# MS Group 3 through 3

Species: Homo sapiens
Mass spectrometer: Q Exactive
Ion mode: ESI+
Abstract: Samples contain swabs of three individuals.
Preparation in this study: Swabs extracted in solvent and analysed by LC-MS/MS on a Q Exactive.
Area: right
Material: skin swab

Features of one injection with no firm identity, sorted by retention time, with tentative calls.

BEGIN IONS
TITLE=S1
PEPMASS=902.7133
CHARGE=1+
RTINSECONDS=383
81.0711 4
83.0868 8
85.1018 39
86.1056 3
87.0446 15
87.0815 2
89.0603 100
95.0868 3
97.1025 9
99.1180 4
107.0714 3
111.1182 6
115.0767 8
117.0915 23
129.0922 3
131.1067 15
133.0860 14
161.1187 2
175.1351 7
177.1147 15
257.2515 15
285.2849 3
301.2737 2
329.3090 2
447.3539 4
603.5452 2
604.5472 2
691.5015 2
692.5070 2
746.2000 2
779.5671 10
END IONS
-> By mass alone: 131.1067 C7H15O2+, 117.0915 C6H13O2+, 89.0603 C4H9O2+, 87.0446 C4H7O2+, 85.1018 C6H13+. No confident formula. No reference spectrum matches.

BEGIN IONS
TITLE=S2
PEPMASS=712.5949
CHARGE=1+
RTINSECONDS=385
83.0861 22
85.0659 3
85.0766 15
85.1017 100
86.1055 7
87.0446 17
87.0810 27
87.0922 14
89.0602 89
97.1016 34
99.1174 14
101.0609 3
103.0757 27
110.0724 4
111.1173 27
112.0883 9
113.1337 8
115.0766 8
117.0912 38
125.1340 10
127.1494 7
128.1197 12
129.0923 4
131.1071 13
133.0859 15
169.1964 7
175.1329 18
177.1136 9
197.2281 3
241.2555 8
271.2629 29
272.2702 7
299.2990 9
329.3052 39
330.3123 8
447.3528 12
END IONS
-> Likely formula C38H78O10 ([M+NH4]+, ion C38H82NO10+).
Assigned peaks: 329.3052 = C20H41O3+; 271.2629 = C17H35O2+; 175.1329 = C9H19O3+; 131.1071 = C7H15O2+; 117.0912 = C6H13O2+; 111.1173 = C8H15+; 103.0757 = C5H11O2+; 99.1174 = C7H15+; 97.1016 = C7H13+; 87.0810 = C5H11O+; 87.0446 = C4H7O2+; 85.1017 = C6H13+; 83.0861 = C6H11+
Ranked candidates for C38H78O10 [M+NH4]+: CCCCCCCCCCCCCCOCCOCCOCCOC(C)COC(C)COC(C)COC(C)COC(C)COC(C)CO (in silico), p=8%; CCCCCCCCCCCCCCOCC(C)OCC(C)OCC(C)OCC(C)OCC(C)OCC(C)OCCOCCOCCO, p=6%; other, p=86%

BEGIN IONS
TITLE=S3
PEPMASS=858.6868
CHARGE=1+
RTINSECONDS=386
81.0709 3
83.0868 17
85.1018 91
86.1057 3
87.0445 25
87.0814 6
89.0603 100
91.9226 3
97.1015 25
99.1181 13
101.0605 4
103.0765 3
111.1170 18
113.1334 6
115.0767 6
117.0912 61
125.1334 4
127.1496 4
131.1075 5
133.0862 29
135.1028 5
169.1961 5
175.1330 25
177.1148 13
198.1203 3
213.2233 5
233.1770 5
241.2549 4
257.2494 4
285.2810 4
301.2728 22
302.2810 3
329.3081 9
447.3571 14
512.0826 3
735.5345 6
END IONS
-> Likely formula C45H92O13 ([M+NH4]+, ion C45H96NO13+). Class: Organooxygen compounds.
Assigned peaks: 301.2728 = C18H37O3+; 175.1330 = C9H19O3+; 169.1961 = C12H25+; 131.1075 = C7H15O2+; 125.1334 = C9H17+; 117.0912 = C6H13O2+; 113.1334 = C8H17+; 111.1170 = C8H15+; 97.1015 = C7H13+; 87.0814 = C5H11O+; 87.0445 = C4H7O2+; 85.1018 = C6H13+

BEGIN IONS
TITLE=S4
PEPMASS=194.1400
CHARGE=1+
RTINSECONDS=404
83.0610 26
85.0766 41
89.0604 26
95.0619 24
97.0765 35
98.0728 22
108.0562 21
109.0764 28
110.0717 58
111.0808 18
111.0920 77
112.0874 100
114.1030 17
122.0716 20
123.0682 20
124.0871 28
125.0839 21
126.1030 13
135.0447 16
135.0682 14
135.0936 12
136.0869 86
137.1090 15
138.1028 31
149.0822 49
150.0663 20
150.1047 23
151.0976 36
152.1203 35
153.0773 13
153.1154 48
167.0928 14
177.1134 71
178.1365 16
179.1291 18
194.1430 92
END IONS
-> Neutral losses: NH3 to 177.1134, C2H7N to 149.0822. Tentative formulas, best first: C9H16N5+ (75% of fragment height). Top candidate: [M+H]+ of C9H15N5. If C9H16N5+: fragments: 151.0976 C7H11N4+, 149.0822 C7H9N4+, 138.1028 C7H12N3+, 136.0869 C7H10N3+, 126.1030 C6H12N3+, 124.0871 C6H10N3+, 122.0716 C6H8N3+, 114.1030 C5H12N3+, 112.0874 C5H10N3+, 111.0920 C6H11N2+, 110.0717 C5H8N3+, 109.0764 C6H9N2+, 108.0562 C5H6N3+, 97.0765 C5H9N2+, 85.0766 C4H9N2+, 83.0610 C4H7N2+. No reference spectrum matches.

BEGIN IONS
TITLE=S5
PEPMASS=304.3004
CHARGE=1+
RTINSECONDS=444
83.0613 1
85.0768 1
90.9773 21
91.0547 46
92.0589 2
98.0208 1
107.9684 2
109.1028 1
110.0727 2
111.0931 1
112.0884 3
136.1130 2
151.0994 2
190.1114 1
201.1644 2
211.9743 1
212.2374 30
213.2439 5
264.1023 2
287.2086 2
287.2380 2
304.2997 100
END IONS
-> Likely Benzododecinium, CCCCCCCCCCCC[N+](C)(C)Cc1ccccc1 or a close isomer (C21H38N, [M]+). Class: Benzene and substituted derivatives. A better scan would help confirm this.
Assigned peaks: 304.2997 = C21H38N+ (precursor); 212.2374 = C14H30N+ loss of C7H8; 91.0547 = C7H7+
Ranked candidates for C21H38N [M]+: Benzododecinium, CCCCCCCCCCCC[N+](C)(C)Cc1ccccc1, p=84%; other, p=16%

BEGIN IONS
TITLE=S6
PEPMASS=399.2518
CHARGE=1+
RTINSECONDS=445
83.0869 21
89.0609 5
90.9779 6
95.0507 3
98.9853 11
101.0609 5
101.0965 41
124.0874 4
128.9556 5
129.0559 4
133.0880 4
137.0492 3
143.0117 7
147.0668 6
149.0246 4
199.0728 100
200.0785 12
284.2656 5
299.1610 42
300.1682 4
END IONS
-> By mass alone: 147.0668 C7H7N4+, 101.0965 C6H13O+. No confident formula. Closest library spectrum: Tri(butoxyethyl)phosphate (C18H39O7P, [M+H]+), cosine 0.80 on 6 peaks; too weak to name it.

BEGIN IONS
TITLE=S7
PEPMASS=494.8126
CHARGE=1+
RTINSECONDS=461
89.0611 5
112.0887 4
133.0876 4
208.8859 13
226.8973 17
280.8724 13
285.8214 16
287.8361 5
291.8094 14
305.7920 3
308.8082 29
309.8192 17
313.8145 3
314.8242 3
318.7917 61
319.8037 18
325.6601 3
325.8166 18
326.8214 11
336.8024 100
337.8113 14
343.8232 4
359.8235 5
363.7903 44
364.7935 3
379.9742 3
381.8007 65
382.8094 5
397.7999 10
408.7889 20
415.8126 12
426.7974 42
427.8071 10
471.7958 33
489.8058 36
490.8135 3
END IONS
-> Likely inorganic or metal-containing ion.

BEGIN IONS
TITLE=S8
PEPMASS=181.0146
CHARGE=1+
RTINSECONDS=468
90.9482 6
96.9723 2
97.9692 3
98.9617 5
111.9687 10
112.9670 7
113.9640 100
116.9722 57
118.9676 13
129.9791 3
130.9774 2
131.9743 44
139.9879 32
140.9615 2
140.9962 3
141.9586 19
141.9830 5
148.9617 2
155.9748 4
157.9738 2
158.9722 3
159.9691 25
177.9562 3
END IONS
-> Likely inorganic or metal-containing ion.

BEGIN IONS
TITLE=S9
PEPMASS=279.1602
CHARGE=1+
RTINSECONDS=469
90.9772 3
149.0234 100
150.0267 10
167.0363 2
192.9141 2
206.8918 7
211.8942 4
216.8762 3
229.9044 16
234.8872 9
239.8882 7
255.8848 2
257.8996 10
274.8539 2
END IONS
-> Likely formula C16H22O4 ([M+H]+, ion C16H23O4+). Class: Benzene and substituted derivatives.
Assigned peaks: 149.0234 = C8H5O3+ loss of C8H18O
Ranked candidates for C16H22O4 [M+H]+: Diisobutyl phthalate, CC(C)COC(=O)c1ccccc1C(=O)OCC(C)C, p=13%; Dibutyl phthalate, CCCCOC(=O)c1ccccc1C(=O)OCCCC, p=3%; other, p=84%

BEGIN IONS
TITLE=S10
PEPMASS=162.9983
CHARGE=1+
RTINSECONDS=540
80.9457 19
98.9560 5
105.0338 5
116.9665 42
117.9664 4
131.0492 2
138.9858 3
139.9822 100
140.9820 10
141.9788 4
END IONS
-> Likely inorganic or metal-containing ion.
